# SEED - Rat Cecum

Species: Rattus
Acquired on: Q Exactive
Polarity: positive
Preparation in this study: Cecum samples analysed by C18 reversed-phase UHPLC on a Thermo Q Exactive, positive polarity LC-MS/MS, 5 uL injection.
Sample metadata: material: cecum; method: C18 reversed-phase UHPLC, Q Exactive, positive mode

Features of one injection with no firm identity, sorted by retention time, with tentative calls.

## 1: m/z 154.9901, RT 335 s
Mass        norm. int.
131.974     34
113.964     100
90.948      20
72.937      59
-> Reads as inorganic or metal-containing ion.

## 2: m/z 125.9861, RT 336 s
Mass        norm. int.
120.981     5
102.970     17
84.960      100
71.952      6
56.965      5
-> Likely calcium adduct ion: CaC3H4NO2+.

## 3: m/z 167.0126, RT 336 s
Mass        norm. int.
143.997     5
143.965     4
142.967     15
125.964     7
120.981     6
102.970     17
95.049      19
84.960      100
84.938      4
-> Reads as inorganic or metal-containing ion.

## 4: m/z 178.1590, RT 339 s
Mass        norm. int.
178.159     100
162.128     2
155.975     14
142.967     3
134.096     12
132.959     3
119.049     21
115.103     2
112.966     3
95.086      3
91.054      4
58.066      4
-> Tentative composition C12H20N+.

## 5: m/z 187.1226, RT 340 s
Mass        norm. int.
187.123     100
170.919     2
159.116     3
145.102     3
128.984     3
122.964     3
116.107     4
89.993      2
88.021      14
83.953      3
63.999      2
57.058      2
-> Tentative composition C12H15N2+. This scan alone may not settle the call.

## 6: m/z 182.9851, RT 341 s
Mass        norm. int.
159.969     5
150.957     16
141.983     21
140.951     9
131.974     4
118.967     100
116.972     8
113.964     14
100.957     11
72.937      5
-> Reads as inorganic or metal-containing ion.

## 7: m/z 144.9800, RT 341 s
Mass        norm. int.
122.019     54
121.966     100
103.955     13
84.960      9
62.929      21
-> Reads as inorganic or metal-containing ion.

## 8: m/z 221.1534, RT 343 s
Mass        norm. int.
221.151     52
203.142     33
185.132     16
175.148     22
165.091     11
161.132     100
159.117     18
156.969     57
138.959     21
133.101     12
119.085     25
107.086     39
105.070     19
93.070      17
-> Neutral losses: H2O to 203.142, 2 H2O to 185.132, CH2O2 to 175.148, C2H4O2 to 161.132. Low-mass fragments fit 165.091 C10H13O2+, 161.132 C12H17+, 159.117 C12H15+, 133.101 C10H13+, 119.085 C9H11+, 107.086 C8H11+, 105.070 C8H9+, 93.070 C7H9+.

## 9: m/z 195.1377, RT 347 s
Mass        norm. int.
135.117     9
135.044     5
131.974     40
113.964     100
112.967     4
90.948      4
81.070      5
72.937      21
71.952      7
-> Likely formula C12H18O2 ([M+H]+, ion C12H19O2+). Much of the strong signal is not assigned to this ion.

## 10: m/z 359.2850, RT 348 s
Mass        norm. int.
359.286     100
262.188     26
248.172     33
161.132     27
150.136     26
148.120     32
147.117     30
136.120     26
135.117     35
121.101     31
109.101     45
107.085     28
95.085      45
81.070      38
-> Low-mass fragments fit 147.117 C11H15+, 135.117 C10H15+, 121.101 C9H13+, 109.101 C8H13+, 107.085 C8H11+, 95.085 C7H11+, 81.070 C6H9+.

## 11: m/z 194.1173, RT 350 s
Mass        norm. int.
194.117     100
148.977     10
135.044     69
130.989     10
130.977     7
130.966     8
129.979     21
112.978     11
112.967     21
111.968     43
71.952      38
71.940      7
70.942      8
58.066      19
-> Likely formula C11H16NO2 ([M]+, ion C11H16NO2+).

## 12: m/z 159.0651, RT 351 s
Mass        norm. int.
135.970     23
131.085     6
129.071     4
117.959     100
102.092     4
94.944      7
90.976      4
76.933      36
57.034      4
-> Reads as inorganic or metal-containing ion.

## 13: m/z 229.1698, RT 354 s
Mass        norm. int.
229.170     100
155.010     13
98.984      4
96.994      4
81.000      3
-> Tentative composition C15H21N2+. This scan alone may not settle the call.

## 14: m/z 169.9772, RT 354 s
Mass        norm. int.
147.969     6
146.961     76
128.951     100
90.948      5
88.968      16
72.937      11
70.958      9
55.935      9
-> Reads as inorganic or metal-containing ion.

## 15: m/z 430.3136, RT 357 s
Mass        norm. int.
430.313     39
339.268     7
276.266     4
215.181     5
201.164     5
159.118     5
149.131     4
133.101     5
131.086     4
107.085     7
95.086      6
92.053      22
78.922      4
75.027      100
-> Likely formula C27H47NO3S ([M+H-2H2O]+, ion C27H44NOS+).
Structure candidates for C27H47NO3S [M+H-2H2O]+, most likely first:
- 24% CSCCNC(=O)CCC(C)C1CCC2C3C(O)CC4CC(O)CCC4(C)C3CCC12C
- 11% CSCCNC(=O)CCC(C)C1CCC2C3CC(O)C4CC(O)CCC4(C)C3CCC12C (in silico)
- 4% CSCCNC(=O)CCC(C)C1CCC2C3CCC4CC(O)CCC4(C)C3CC(O)C12C
- 61% something else
Fragment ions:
- 75.027: C3H7S+
- 92.053: C3H10NS+
- 95.086: C7H11+
- 107.085: C8H11+
- 131.086: C10H11+
- 133.101: C10H13+
- 159.118: C12H15+
- 201.164: C15H21+
- 339.268: C24H35O+
- 430.313: C27H44NOS+ precursor

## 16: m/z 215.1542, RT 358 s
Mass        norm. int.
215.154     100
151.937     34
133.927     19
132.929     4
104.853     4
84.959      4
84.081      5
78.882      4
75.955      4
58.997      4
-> Reads as inorganic or metal-containing ion. This scan alone may not settle the call.

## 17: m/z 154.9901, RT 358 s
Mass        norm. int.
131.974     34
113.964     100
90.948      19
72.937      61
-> Reads as inorganic or metal-containing ion.

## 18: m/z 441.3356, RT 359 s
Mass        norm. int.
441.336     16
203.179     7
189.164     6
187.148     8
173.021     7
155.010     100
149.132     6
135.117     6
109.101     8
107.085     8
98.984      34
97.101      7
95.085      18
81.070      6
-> Tentative composition C29H45O3+. This scan alone may not settle the call. Much of the strong signal is not assigned to this ion.

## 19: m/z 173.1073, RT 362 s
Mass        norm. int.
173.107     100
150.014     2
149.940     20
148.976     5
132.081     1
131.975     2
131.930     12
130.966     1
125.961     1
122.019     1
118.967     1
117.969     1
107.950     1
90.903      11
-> Reads as inorganic or metal-containing ion.

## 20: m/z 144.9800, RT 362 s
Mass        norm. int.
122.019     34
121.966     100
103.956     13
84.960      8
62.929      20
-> Reads as inorganic or metal-containing ion.

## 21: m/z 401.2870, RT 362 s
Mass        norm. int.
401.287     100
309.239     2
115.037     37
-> Likely formula C20H42O6 ([M+Na]+, ion C20H42NaO6+).
Fragment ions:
- 115.037: C3H8NaO3+
- 309.239: C17H34NaO3+
- 401.287: C20H42NaO6+ precursor

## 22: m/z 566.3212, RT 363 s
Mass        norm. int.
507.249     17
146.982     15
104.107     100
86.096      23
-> Tentatively the lipid LPC 20:4 (C28H50NO7P, [M+Na]+).
Fragment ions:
- 86.096: C5H12N+
- 104.107: C5H14NO+
- 146.982: C2H5NaO4P+
- 507.249: C25H41NaO7P+

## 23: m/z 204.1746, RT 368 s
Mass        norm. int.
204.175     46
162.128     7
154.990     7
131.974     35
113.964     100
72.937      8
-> The ion is C14H22N+. Another ion of the same compound would help confirm this. Much of the strong signal is not assigned to this ion.

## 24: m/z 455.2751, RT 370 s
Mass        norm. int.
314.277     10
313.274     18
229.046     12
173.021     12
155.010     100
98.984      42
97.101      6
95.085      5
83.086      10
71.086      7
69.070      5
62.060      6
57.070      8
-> Tentatively the lipid LPG O-15:1 (C21H43O8P, [M+H]+).
Fragment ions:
- 57.070: C4H9+
- 69.070: C5H9+
- 71.086: C5H11+
- 83.086: C6H11+
- 95.085: C7H11+
- 97.101: C7H13+
- 98.984: H4O4P+
- 155.010: C3H8O5P+
- 173.021: C3H10O6P+
- 229.046: C6H14O7P+
- 313.274: C19H37O3+

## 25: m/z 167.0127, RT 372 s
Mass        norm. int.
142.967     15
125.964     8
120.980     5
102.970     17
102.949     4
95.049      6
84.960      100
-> Reads as inorganic or metal-containing ion.

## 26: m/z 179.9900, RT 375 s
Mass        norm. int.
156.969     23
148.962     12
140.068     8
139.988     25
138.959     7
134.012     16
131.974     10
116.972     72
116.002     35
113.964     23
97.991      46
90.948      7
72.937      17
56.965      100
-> Reads as inorganic or metal-containing ion.

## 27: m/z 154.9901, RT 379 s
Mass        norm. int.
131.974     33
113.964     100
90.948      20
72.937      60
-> Reads as inorganic or metal-containing ion.

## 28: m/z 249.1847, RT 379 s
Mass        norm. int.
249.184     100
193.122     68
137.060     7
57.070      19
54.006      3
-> Likely 3',5'-Bis(tert-butyl)-4'-hydroxyacetophenone, CC(=O)c1cc(C(C)(C)C)c(O)c(C(C)(C)C)c1 (C16H24O2, [M+H]+).
Structure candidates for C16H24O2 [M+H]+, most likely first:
- 76% 3',5'-Bis(tert-butyl)-4'-hydroxyacetophenone, CC(=O)c1cc(C(C)(C)C)c(O)c(C(C)(C)C)c1
- 3% 1-(3,5-ditert-butyl-2-hydroxyphenyl)ethanone, CC(=O)c1cc(C(C)(C)C)cc(C(C)(C)C)c1O
- 3% 7-tert-butyl-2,2,8-trimethyl-3,4-dihydrochromen-6-ol, Cc1c2c(cc(O)c1C(C)(C)C)CCC(C)(C)O2
- 18% something else
Fragment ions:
- 57.070: C4H9+ (*C(C)(C)C)
- 137.060: C8H9O2+
- 193.122: C12H17O2+ (*c1cc(C(C)=O)cc(C(C)(C)C)c1O)
- 249.184: C16H25O2+ precursor

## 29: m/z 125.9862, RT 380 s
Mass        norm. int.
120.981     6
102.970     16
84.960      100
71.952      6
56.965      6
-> Likely calcium adduct ion: CaC3H4NO2+.
